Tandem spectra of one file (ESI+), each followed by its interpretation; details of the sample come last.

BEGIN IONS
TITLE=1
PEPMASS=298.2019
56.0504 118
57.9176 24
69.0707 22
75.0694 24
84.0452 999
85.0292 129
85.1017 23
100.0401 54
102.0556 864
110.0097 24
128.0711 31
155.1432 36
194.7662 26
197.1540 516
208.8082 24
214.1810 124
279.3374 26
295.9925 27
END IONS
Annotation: [M+H]+ of C16H27NO4; a weak lead is 3-oxo-C12 homoserine lactone, CCCCCCCCCC(=O)CC(=O)NC1CCOC1=O or something close to it. Estimated probability 0.52. Retention 816 s.
Assigned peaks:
  214.1810 C12H24NO2+
  197.1540 C12H21O2+
  102.0556 C4H8NO2+
  100.0401 C4H6NO2+
  85.0292 C4H5O2+
  84.0452 C4H6NO+
  56.0504 C3H6N+
Chance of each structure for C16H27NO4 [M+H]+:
  3-oxo-C12 homoserine lactone, CCCCCCCCCC(=O)CC(=O)NC1CCOC1=O: 33%
  CCCCCCCCCC(=O)CC(=O)NC1CCC(=O)O1 (in silico): 8%
  other: 59%

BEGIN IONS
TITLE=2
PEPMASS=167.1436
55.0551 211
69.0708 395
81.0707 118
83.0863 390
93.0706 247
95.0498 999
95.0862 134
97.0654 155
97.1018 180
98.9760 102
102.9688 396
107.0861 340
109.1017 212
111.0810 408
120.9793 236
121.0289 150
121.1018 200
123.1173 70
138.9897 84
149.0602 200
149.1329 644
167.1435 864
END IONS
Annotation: Ion C11H19O+, likely [M+H]+ of C11H18O; structure open. Estimated probability 0.76. Retention 812 s.
Assigned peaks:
  167.1435 precursor
  149.1329 C11H17+
  123.1173 C9H15+
  121.1018 C9H13+
  111.0810 C7H11O+
  109.1017 C8H13+
  107.0861 C8H11+
  97.1018 C7H13+
  97.0654 C6H9O+
  95.0862 C7H11+
  95.0498 C6H7O+
  93.0706 C7H9+
  83.0863 C6H11+
  81.0707 C6H9+
  69.0708 C5H9+
  55.0551 C4H7+

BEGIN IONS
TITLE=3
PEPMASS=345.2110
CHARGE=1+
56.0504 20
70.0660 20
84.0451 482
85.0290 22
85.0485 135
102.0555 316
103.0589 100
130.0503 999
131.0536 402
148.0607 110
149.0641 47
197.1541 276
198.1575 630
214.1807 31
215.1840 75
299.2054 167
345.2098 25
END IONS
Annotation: Ion C17H30NO6+, likely [M+H]+ of C17H29NO6; structure open. The selected precursor is its M+1 isotope peak. Estimated probability 0.79. Retention 815 s.

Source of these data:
Sample origin: Pseudomonas vranovensis
MS platform: Q Exactive
Preparation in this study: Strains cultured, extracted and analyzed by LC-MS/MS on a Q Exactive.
Strain: T-26
Project: Tiny Earth JGI strains Batch 1
